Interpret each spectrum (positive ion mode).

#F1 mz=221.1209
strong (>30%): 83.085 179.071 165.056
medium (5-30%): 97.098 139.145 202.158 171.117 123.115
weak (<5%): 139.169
Best ion formula, uncertain: C10H21O3S+. May be an in-source fragment. Much of the strong signal is not assigned to this ion. RT = 4.6 min

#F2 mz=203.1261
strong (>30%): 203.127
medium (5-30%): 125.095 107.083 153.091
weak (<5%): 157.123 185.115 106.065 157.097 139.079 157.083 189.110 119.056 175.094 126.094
The ion is C10H19O4+. This scan alone may not settle the call. RT = 3.9 min

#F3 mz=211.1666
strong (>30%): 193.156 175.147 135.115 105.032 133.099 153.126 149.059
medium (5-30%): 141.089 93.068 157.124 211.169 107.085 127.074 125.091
Best ion formula, uncertain: C11H24NaO2+. RT = 3.9 min

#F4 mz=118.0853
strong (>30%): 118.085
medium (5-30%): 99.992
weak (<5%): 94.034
Best ion formula, uncertain: C5H12NO2+. This scan alone may not settle the call. RT = 2.1 min

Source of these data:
Organism: Homo sapiens
MS platform: maXis
Preparation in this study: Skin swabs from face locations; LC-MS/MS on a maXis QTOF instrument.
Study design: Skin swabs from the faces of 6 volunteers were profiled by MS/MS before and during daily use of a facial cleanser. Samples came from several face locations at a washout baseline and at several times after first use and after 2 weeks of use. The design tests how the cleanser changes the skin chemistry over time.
Sample: time: day 1, 0 hours after first use; material: facial skin swab; treatment: Colgate facial cleanser
Project: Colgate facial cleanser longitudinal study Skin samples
Keywords: Facial cleanser, skin, temporal
